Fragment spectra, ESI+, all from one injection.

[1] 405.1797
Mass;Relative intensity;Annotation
163.0732;0.12;C10H11O2+
177.0489;0.04;
181.0306;0.08;
181.0565;0.05;
183.0889;0.05;
189.0205;0.05;
195.0796;0.04;C14H11O+
199.0632;0.11;
217.0742;0.36;C15H9N2+ (loss of C9H16O4)
227.0623;0.06;
231.0282;0.04;
233.0534;0.06;C11H9N2O4+ (loss of C13H16)
235.0836;0.08;C15H11N2O+ (loss of C9H14O3)
243.0545;0.06;
243.1143;0.04;C19H15+ (loss of C5H10N2O4)
245.0688;1.00;C16H9N2O+ (loss of C8H16O3)
246.0745;0.09;
249.0820;0.04;
253.0266;0.06;
257.0460;0.07;
261.0661;0.04;
263.0781;0.60;C16H11N2O2+ (loss of C8H14O2)
267.0453;0.04;
283.0252;0.04;
286.0916;0.08;
291.0789;0.04;
299.1953;0.06;
300.0103;0.06;
309.1110;0.05;C19H17O4+ (loss of C5H8N2)
315.1265;0.04;
319.0863;0.05;
337.1060;0.04;
341.1586;0.13;
356.1043;0.04;
359.1725;0.18;C23H23N2O2+ (loss of CH2O2)
361.1740;0.04;
Result: Tentative composition C24H25N2O4+. A better scan would help confirm this. Estimated probability 0.72. Retention 1.5 min.

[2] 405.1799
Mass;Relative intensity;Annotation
105.0351;0.04;
143.1031;0.04;
151.0942;0.04;C6H15O4+
153.0518;0.04;
163.0745;0.04;C10H11O2+
164.0788;0.04;
181.0096;0.03;
199.0638;0.23;
217.0738;0.26;C15H9N2+ (loss of C9H16O4)
232.0502;0.04;
235.0802;0.14;
236.0832;0.04;
237.0280;0.04;
242.1441;0.03;
244.9172;0.06;
245.0718;0.91;C16H9N2O+ (loss of C8H16O3)
246.0713;0.07;
247.0251;0.03;
256.2474;0.04;
260.1449;0.05;C19H18N+ (loss of C5H7NO4)
261.1118;0.06;C15H17O4+ (loss of C9H8N2)
263.0814;1.00;C16H11N2O2+ (loss of C8H14O2)
264.0776;0.09;
265.0690;0.05;
266.0622;0.04;
269.1072;0.05;C19H13N2+ (loss of C5H12O4)
303.0804;0.05;
303.1097;0.05;C19H15N2O2+ (loss of C5H10O2)
326.0482;0.04;
327.1769;0.04;
341.1646;0.16;C23H21N2O+ (loss of CH2O2 + H2O)
358.1897;0.04;
359.1777;0.30;
360.1851;0.11;
361.1370;0.04;
405.1849;0.11;
Result: Tentative composition C24H25N2O4+. A better scan would help confirm this. Estimated probability 0.71. Retention 1.5 min.

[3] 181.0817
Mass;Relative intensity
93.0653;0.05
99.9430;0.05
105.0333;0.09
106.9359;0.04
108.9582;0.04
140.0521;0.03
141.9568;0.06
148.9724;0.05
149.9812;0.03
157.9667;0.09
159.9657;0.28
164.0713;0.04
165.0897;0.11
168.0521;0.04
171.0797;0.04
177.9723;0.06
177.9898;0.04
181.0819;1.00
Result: Reads as inorganic or metal-containing ion. A better scan would help confirm this. Estimated probability 0.70. Retention 1.7 min.

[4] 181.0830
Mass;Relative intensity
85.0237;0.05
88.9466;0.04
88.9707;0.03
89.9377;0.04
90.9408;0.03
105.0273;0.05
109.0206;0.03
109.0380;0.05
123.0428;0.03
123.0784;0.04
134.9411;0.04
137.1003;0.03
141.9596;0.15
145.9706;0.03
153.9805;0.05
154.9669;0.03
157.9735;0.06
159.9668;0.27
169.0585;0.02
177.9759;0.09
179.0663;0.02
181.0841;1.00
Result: Reads as inorganic or metal-containing ion. A better scan would help confirm this. Estimated probability 0.76. Retention 1.7 min.

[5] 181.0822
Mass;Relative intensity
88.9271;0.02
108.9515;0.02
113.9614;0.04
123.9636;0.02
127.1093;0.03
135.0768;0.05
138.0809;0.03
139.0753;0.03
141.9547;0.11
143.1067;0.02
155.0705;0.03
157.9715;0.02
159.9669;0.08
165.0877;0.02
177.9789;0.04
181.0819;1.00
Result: Reads as inorganic or metal-containing ion. A better scan would help confirm this. Estimated probability 0.72. Retention 1.7 min.

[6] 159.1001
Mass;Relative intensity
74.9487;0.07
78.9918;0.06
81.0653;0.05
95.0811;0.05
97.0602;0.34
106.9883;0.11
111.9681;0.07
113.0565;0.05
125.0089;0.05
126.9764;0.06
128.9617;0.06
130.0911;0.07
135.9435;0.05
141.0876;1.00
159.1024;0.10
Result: Tentative composition C8H15O3+. A better scan would help confirm this. Retention 1.7 min.

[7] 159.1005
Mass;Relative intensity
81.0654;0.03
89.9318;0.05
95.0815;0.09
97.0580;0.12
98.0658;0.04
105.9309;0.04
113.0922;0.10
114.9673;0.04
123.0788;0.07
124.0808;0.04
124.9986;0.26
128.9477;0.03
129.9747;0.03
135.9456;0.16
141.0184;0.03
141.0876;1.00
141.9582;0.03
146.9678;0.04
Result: The ion is C8H15O3+. A better scan would help confirm this. Retention 1.7 min.

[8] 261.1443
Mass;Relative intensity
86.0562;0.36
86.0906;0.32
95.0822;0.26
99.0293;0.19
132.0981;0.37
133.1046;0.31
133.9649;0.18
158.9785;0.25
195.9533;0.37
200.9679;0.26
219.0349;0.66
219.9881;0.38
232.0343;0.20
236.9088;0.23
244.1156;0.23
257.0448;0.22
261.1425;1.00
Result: Tentative composition C11H21N2O5+. A better scan would help confirm this. Retention 1.7 min.

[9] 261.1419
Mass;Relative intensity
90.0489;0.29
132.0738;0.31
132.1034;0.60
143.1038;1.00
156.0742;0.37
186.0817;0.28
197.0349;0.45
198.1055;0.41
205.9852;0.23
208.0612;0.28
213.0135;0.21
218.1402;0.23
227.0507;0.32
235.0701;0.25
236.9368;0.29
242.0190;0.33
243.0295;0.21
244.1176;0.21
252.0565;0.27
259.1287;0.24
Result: Tentative composition C11H21N2O5+. A better scan would help confirm this. Retention 1.7 min.

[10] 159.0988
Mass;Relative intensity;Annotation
95.0802;0.05;
97.0611;0.31;C4H10NaO+ (loss of C2H6O2)
104.9508;0.06;
106.9879;0.10;
113.0935;0.10;
116.9421;0.04;
116.9753;0.06;
123.0780;0.14;
125.0005;0.18;
126.0399;0.06;
128.9471;0.05;
129.0917;0.10;
135.9444;0.06;
135.9593;0.09;
141.0549;0.05;
141.0891;1.00;C6H14NaO2+ (loss of H2O)
142.0911;0.11;
146.9617;0.05;
148.9574;0.05;
Result: Tentative composition C6H16NaO3+. This ion alone may not settle the call. Estimated probability 0.62. Retention 1.7 min.

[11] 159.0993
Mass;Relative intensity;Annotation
81.0632;0.04;
85.0582;0.05;
95.0776;0.08;
97.0601;0.45;
105.0294;0.04;
105.9318;0.04;
106.9911;0.03;
113.0907;0.10;
116.1087;0.07;
117.9304;0.04;
123.0779;0.10;
124.9952;0.09;
128.9498;0.12;
135.9409;0.08;
135.9574;0.06;
141.0878;1.00;C6H14NaO2+ (loss of H2O)
141.1376;0.06;
142.0874;0.08;
146.9617;0.03;
152.9972;0.06;
159.1011;0.17;
Result: Tentative composition C6H16NaO3+. This ion alone may not settle the call. Estimated probability 0.67. Retention 1.8 min.

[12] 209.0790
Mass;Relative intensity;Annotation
105.0281;0.15;
105.9435;0.05;
128.9634;0.06;
131.0814;0.06;
137.0147;0.09;
144.9563;0.06;
149.0581;1.00;C9H9O2+ (loss of C2H4O2)
151.1583;0.06;
153.0585;0.12;
162.9831;0.10;
204.0058;0.09;
209.0782;0.46;C11H13O4+ (precursor)
Result: Tentative composition C11H13O4+. A better scan would help confirm this. Estimated probability 0.85. Retention 1.8 min.
Chance of each structure for C11H12O4 [M+H]+: 3,3-dimethoxy-1-phenylpropane-1,2-dione, COC(OC)C(=O)C(=O)c1ccccc1 8%; hofmeisterin, CC(=O)OCC(=O)c1ccc(C)cc1O 4%; not listed 88%

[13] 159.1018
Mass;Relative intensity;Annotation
95.0799;0.08;
97.0614;0.18;
98.9831;0.03;
99.0811;0.03;
106.9876;0.09;
112.9547;0.03;
113.0927;0.12;
123.0779;0.08;
124.9980;0.07;
125.0334;0.03;
131.9800;0.04;
135.9427;0.04;
140.0251;0.06;
141.0896;1.00;C8H13O2+ (loss of H2O)
142.0872;0.03;
146.9604;0.03;
149.0277;0.06;
153.0053;0.05;
154.0411;0.06;
159.1026;0.03;C8H15O3+ (precursor)
Result: Ion C8H15O3+, likely [M+H]+ of C8H14O3; structure open. A better scan would help confirm this. Estimated probability 0.91. Retention 1.8 min.

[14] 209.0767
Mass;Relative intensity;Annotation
95.0787;0.08;
104.9208;0.06;
105.0290;0.29;C5H6NaO+ (loss of C4H8O3)
123.0212;0.06;
126.9463;0.06;
147.1161;0.07;
149.0577;1.00;C7H10NaO2+ (loss of C2H4O2)
166.1221;0.06;
173.0776;0.05;
187.9178;0.04;
191.1062;0.07;
191.9723;0.06;
197.0204;0.06;
200.9169;0.11;
209.0765;0.49;C9H14NaO4+ (precursor)
Result: Tentative composition C9H14NaO4+. A better scan would help confirm this. Estimated probability 0.74. Retention 1.8 min.

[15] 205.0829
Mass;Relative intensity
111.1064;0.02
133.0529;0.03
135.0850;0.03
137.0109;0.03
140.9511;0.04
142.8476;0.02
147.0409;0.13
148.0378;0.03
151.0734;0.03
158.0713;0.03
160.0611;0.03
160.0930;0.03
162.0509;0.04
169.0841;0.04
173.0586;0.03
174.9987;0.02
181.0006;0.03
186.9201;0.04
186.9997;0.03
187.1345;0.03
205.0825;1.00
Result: Tentative composition C10H14NaO3+. A better scan would help confirm this. Retention 2.0 min.

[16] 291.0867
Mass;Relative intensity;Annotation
95.0453;0.04;
105.0313;0.04;C7H5O+ (loss of C8H10O5)
123.0406;0.70;
127.0739;0.06;C7H11O2+ (loss of C8H4O4)
139.0375;1.00;C7H7O3+ (loss of C8H8O3)
140.0405;0.04;
147.0410;0.41;
151.0728;0.06;
153.0539;0.06;C8H9O3+ (loss of C7H6O3)
158.0973;0.08;
161.0571;0.14;
165.0556;0.24;C9H9O3+ (loss of C6H6O3)
169.0476;0.12;C8H9O4+ (loss of C7H6O2)
179.0659;0.08;
189.0575;0.06;
198.1473;0.05;
207.0691;0.04;
209.9517;0.05;
212.1018;0.08;
223.0633;0.07;
227.1376;0.04;
231.0534;0.05;
234.0582;0.04;
245.1064;0.06;
245.9468;0.07;
248.2618;0.05;
250.8407;0.05;
253.0058;0.06;
255.1177;0.06;
259.0635;0.05;
272.1814;0.05;
273.0721;0.06;C15H13O5+ (loss of H2O)
274.0728;0.05;
282.0531;0.05;
289.0472;0.06;
291.0875;0.64;C15H15O6+ (precursor)
Result: Tentatively epicatechin, Oc1cc(O)c2c(c1)OC(c1ccc(O)c(O)c1)C(O)C2 or a related isomer (C15H14O6, [M+H]+). A better scan would help confirm this. Estimated probability 0.51. Retention 2.1 min.
Chance of each structure for C15H14O6 [M+H]+: epicatechin, Oc1cc(O)c2c(c1)OC(c1ccc(O)c(O)c1)C(O)C2 25%; 3`,4,4`,5,7-Pentahydroxyflavan, Oc1cc(O)c2c(c1)OC(c1ccc(O)c(O)c1)CC2O 4%; not listed 71%

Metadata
Organism or sample type: Homo sapiens
Mass spectrometer: maXis
Sample metadata: clinical group: healthy; material: skin
Project: DrugMetabolism
Tags: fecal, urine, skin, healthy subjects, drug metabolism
